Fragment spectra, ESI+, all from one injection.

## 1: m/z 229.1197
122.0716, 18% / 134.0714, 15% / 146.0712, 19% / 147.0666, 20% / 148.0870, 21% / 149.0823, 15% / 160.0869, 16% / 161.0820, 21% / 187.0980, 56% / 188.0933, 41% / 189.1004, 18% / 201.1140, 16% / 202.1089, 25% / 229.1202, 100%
Tentative composition C11H13N6+. This spectrum alone may not be enough to confirm it. It comes off at 11.6 min.
Peak formulas, by exact mass: 122.0716 C6H8N3+ (loss of C5H5N3); 134.0714 C7H8N3+ (loss of C4H5N3); 146.0712 C8H8N3+ (loss of C3H5N3); 147.0666 C7H7N4+ (loss of C4H6N2); 148.0870 C8H10N3+ (loss of C3H3N3); 149.0823 C7H9N4+ (loss of C4H4N2); 160.0869 C9H10N3+ (loss of C2H3N3); 161.0820 C8H9N4+ (loss of C3H4N2); 187.0980 C10H11N4+ (loss of CH2N2); 188.0933 C9H10N5+ (loss of C2H3N); 202.1089 C10H12N5+ (loss of HCN); 229.1202 precursor

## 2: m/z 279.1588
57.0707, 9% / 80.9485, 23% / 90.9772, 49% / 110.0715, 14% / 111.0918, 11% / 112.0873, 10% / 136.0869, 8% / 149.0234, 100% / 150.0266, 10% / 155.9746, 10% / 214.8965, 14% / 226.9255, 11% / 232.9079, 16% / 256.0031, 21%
Tentative composition C16H23O4+. It comes off at 11.4 min.

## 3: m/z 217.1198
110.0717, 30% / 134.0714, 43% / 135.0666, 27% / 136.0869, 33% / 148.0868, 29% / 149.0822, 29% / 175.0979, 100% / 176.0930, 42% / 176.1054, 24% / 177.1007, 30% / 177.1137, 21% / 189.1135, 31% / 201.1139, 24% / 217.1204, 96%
Tentative composition C10H13N6+. A better scan would help confirm this. It comes off at 11.6 min.
Peak formulas, by exact mass: 110.0717 C5H8N3+ (loss of C5H5N3); 134.0714 C7H8N3+ (loss of C3H5N3); 135.0666 C6H7N4+ (loss of C4H6N2); 136.0869 C7H10N3+ (loss of C3H3N3); 148.0868 C8H10N3+ (loss of C2H3N3); 149.0822 C7H9N4+ (loss of C3H4N2); 175.0979 C9H11N4+ (loss of CH2N2); 176.0930 C8H10N5+ (loss of C2H3N); 176.1054 C9H12N4+•; 177.1007 C8H11N5+•; 217.1204 precursor

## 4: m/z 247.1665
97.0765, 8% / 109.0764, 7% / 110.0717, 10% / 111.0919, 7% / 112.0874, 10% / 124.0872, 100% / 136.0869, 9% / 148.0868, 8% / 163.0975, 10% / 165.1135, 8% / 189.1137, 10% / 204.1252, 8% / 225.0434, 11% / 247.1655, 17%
Tentative composition C12H19N6+. A better scan would help confirm this. It comes off at 11.5 min.
Peak formulas, by exact mass: 97.0765 C5H9N2+ (loss of C7H10N4); 109.0764 C6H9N2+ (loss of C6H10N4); 110.0717 C5H8N3+ (loss of C7H11N3); 111.0919 C6H11N2+ (loss of C6H8N4); 112.0874 C5H10N3+ (loss of C7H9N3); 124.0872 C6H10N3+ (loss of C6H9N3); 136.0869 C7H10N3+ (loss of C5H9N3); 148.0868 C8H10N3+ (loss of C4H9N3); 163.0975 C8H11N4+ (loss of C4H8N2); 165.1135 C8H13N4+ (loss of C4H6N2); 189.1137 C10H13N4+ (loss of C2H6N2); 204.1252 C10H14N5+ (loss of C2H5N); 247.1655 precursor

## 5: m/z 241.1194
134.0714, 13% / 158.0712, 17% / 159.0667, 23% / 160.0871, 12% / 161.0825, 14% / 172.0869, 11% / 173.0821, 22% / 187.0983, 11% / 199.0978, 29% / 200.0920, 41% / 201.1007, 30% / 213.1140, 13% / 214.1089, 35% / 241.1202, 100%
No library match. No confident formula. Losses from the precursor: HCN to 214.1089. Low-mass fragments fit 172.0869 C10H10N3+, 161.0825 C8H9N4+, 160.0871 C9H10N3+, 159.0667 C8H7N4+, 158.0712 C9H8N3+, 134.0714 C7H8N3+. It comes off at 11.4 min.

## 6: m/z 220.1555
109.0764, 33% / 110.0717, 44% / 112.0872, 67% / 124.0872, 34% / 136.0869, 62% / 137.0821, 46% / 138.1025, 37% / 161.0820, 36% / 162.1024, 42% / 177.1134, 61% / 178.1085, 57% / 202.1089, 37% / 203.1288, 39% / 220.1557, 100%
Tentative composition C11H18N5+. It comes off at 11.4 min.
Peak formulas, by exact mass: 109.0764 C6H9N2+ (loss of C5H9N3); 110.0717 C5H8N3+ (loss of C6H10N2); 112.0872 C5H10N3+ (loss of C6H8N2); 124.0872 C6H10N3+ (loss of C5H8N2); 136.0869 C7H10N3+ (loss of C4H8N2); 137.0821 C6H9N4+ (loss of C5H9N); 138.1025 C7H12N3+ (loss of C4H6N2); 161.0820 C8H9N4+ (loss of C3H9N); 162.1024 C9H12N3+ (loss of C2H6N2); 178.1085 C8H12N5+ (loss of C3H6); 203.1288 C11H15N4+ (loss of NH3); 220.1557 precursor

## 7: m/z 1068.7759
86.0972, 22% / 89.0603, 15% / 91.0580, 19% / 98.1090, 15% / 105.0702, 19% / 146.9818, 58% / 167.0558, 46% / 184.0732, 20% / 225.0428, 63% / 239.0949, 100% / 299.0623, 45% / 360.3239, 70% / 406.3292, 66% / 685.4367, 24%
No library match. No confident formula. Low-mass fragments fit 105.0702 C8H9+, 89.0603 C4H9O2+, 86.0972 C5H12N+. It comes off at 11.6 min.

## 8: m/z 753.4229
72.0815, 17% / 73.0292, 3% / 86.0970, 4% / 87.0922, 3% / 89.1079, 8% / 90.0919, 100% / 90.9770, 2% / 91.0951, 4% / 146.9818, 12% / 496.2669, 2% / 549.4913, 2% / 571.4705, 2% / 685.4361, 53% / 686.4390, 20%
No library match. No confident formula. Low-mass fragments fit 90.0919 C4H12NO+, 89.1079 C4H13N2+, 72.0815 C4H10N+. It comes off at 11.5 min.

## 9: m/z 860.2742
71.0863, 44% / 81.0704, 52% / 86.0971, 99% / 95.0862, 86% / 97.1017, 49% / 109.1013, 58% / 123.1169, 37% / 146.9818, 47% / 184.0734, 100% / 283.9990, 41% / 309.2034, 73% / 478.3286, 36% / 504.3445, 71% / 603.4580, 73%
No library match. No confident formula. Low-mass fragments fit 123.1169 C9H15+, 109.1013 C8H13+, 97.1017 C7H13+, 95.0862 C7H11+, 86.0971 C5H12N+, 81.0704 C6H9+, 71.0863 C5H11+. It comes off at 11.8 min.

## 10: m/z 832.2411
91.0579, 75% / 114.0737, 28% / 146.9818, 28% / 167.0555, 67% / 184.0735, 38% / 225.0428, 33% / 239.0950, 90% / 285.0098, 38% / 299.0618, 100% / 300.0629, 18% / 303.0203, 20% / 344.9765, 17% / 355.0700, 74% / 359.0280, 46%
Reads as siloxane background ion. It comes off at 11.6 min.

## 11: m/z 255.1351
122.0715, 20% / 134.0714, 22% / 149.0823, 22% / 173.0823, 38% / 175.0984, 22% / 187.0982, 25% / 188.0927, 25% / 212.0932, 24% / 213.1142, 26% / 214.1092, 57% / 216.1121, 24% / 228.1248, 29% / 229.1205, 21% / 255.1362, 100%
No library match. Formula candidates: C13H15N6+ (95% of fragment height). The first would be C13H14N6 as [M+H]+. Assuming C13H15N6+: assigned ions: 229.1205 C11H13N6+, 228.1248 C12H14N5+, 214.1092 C11H12N5+, 213.1142 C12H13N4+, 212.0932 C11H10N5+, 187.0982 C10H11N4+, 175.0984 C9H11N4+, 173.0823 C9H9N4+, 149.0823 C7H9N4+, 134.0714 C7H8N3+, 122.0715 C6H8N3+. Losses from the precursor: HCN to 228.1248. It comes off at 11.4 min.

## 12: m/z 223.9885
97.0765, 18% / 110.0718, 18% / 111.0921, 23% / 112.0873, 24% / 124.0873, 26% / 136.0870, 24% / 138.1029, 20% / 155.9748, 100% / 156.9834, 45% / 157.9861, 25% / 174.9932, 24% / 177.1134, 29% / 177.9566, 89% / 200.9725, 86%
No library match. No confident formula. It comes off at 11.6 min.

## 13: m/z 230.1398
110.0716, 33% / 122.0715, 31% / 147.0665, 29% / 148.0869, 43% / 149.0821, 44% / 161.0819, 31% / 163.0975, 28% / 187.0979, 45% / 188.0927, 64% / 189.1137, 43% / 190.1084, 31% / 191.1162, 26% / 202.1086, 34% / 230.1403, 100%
Tentative composition C12H16N5+. This spectrum alone may not be enough to confirm it. It comes off at 11.4 min.
Peak formulas, by exact mass: 110.0716 C5H8N3+ (loss of C7H8N2); 122.0715 C6H8N3+ (loss of C6H8N2); 147.0665 C7H7N4+ (loss of C5H9N); 148.0869 C8H10N3+ (loss of C4H6N2); 149.0821 C7H9N4+ (loss of C5H7N); 161.0819 C8H9N4+ (loss of C4H7N); 163.0975 C8H11N4+ (loss of C4H5N); 187.0979 C10H11N4+ (loss of C2H5N); 188.0927 C9H10N5+ (loss of C3H6); 189.1137 C10H13N4+ (loss of C2H3N); 190.1084 C9H12N5+ (loss of C3H4); 191.1162 C9H13N5+•; 202.1086 C10H12N5+ (loss of C2H4); 230.1403 precursor

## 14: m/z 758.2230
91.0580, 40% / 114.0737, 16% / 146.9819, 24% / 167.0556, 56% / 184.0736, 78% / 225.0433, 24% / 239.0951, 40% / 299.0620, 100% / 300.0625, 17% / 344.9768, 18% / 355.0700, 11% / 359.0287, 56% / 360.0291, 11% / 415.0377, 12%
Reads as siloxane background ion. It comes off at 11.7 min.

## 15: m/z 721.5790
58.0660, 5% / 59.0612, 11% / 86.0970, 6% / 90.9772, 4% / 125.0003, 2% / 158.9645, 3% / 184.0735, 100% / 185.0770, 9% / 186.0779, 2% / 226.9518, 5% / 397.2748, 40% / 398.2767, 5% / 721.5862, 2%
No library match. No confident formula. Low-mass fragments fit 86.0970 C5H12N+, 59.0612 C2H7N2+, 58.0660 C3H8N+. It comes off at 11.7 min.

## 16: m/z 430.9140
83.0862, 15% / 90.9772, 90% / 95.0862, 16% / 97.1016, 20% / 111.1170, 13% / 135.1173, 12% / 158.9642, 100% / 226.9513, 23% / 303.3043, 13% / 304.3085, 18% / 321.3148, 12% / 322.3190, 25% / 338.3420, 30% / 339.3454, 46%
Probably not a sample metabolite as such: salt cluster ion, C6H6O12Na7+. A better scan would help confirm this. It comes off at 11.5 min.

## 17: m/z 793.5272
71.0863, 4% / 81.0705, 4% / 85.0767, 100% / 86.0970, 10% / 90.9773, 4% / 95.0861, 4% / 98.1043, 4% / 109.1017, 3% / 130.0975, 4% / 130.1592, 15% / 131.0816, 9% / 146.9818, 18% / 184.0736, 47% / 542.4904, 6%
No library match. No confident formula. Low-mass fragments fit 131.0816 C5H11N2O2+, 130.1592 C8H20N+, 86.0970 C5H12N+, 85.0767 C4H9N2+. It comes off at 11.5 min.

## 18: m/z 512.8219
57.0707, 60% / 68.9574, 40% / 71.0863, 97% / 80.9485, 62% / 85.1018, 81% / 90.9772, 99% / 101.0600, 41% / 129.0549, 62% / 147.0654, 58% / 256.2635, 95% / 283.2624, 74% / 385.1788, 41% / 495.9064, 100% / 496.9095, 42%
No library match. No confident formula. Low-mass fragments fit 129.0549 C6H9O3+, 101.0600 C5H9O2+, 85.1018 C6H13+, 71.0863 C5H11+, 57.0707 C4H9+. It comes off at 11.4 min.

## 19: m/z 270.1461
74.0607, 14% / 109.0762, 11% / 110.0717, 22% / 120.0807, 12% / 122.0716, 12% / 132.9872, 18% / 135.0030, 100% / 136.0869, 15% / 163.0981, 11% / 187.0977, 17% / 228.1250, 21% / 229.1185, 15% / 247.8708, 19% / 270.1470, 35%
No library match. No confident formula. Low-mass fragments fit 163.0981 C8H11N4+, 136.0869 C7H10N3+, 122.0716 C6H8N3+, 120.0807 C8H10N+, 110.0717 C5H8N3+, 109.0762 C6H9N2+, 74.0607 C3H8NO+. It comes off at 11.4 min.

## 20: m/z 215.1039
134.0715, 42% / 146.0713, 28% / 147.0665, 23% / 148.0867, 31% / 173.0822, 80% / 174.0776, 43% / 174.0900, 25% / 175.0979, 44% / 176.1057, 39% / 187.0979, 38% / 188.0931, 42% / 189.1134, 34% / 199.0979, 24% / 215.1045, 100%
Tentative composition C10H11N6+. This spectrum alone may not be enough to confirm it. It comes off at 11.4 min.
Peak formulas, by exact mass: 134.0715 C7H8N3+ (loss of C3H3N3); 146.0713 C8H8N3+ (loss of C2H3N3); 147.0665 C7H7N4+ (loss of C3H4N2); 148.0867 C8H10N3+ (loss of C2HN3); 173.0822 C9H9N4+ (loss of CH2N2); 174.0776 C8H8N5+ (loss of C2H3N); 174.0900 C9H10N4+•; 175.0979 C9H11N4+ (loss of CN2); 188.0931 C9H10N5+ (loss of HCN); 215.1045 precursor

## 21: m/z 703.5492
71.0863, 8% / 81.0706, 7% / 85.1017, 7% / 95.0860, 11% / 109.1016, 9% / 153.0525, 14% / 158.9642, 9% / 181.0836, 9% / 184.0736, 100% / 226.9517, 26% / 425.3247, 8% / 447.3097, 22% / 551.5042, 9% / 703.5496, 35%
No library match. No confident formula. Low-mass fragments fit 109.1016 C8H13+, 95.0860 C7H11+, 85.1017 C6H13+, 81.0706 C6H9+, 71.0863 C5H11+. It comes off at 11.8 min.

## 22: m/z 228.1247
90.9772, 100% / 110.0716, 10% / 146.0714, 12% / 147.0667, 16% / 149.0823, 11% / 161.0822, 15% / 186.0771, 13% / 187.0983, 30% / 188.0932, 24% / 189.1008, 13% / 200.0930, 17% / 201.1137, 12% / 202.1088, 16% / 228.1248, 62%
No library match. No confident formula. Losses from the precursor: HCN to 201.1137, C2H4 to 200.0930, C3H6 to 186.0771. Low-mass fragments fit 146.0714 C8H8N3+, 110.0716 C5H8N3+. It comes off at 11.8 min.

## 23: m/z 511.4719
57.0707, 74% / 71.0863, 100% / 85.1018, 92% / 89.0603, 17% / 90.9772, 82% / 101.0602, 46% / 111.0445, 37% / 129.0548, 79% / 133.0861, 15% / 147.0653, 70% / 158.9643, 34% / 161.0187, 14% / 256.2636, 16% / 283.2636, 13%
Tentative composition C32H63O4+. This spectrum alone may not be enough to confirm it. It comes off at 11.5 min.
Peak formulas, by exact mass: 57.0707 C4H9+; 71.0863 C5H11+; 85.1018 C6H13+; 101.0602 C5H9O2+; 111.0445 C6H7O2+; 129.0548 C6H9O3+; 147.0653 C6H11O4+; 283.2636 C18H35O2+

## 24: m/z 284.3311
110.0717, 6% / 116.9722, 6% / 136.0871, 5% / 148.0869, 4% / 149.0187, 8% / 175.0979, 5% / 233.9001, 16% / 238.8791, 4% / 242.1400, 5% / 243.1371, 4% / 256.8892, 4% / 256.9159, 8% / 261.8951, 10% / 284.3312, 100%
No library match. No confident formula. It comes off at 11.5 min.

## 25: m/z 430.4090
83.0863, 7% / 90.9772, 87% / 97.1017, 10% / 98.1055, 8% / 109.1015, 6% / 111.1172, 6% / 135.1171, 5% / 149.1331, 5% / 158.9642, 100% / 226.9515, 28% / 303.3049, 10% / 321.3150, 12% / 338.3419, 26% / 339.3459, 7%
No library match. No confident formula. Low-mass fragments fit 111.1172 C8H15+, 109.1015 C8H13+, 97.1017 C7H13+, 83.0863 C6H11+. It comes off at 11.6 min.

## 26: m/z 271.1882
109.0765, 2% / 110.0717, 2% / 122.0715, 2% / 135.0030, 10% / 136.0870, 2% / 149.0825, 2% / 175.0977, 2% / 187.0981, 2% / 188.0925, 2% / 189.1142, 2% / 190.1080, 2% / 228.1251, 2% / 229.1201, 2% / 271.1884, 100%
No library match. No confident formula. Low-mass fragments fit 149.0825 C7H9N4+, 136.0870 C7H10N3+, 122.0715 C6H8N3+, 110.0717 C5H8N3+, 109.0765 C6H9N2+. It comes off at 11.7 min.

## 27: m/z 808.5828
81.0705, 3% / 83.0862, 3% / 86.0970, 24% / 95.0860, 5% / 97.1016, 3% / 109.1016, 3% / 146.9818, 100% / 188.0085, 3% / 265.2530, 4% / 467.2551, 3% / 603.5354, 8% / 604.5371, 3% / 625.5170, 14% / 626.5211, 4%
C44H84NNaO8P+; most likely C44H84NO8P as [M+Na]+. No structure assigned. Class: Glycerophospholipids. It comes off at 11.5 min.
Peak formulas, by exact mass: 86.0970 C5H12N+; 95.0860 C7H11+; 146.9818 C2H5NaO4P+

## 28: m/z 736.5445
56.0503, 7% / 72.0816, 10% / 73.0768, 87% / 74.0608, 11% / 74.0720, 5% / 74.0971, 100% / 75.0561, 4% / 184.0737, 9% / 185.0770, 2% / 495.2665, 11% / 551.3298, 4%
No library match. No confident formula. Low-mass fragments fit 74.0971 C4H12N+, 74.0608 C3H8NO+, 73.0768 C3H9N2+, 72.0816 C4H10N+, 56.0503 C3H6N+. It comes off at 11.4 min.

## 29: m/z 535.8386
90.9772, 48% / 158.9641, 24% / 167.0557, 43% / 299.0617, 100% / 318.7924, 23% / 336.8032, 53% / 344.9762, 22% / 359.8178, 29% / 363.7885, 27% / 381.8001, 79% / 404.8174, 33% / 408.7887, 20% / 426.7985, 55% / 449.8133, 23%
Reads as inorganic or metal-containing ion. It comes off at 11.5 min.

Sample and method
Species: Mus musculus
Instrument: Q Exactive Plus
Material: cells
Treatment: acetamiprid
Strain: Neuro-2a
Dataset: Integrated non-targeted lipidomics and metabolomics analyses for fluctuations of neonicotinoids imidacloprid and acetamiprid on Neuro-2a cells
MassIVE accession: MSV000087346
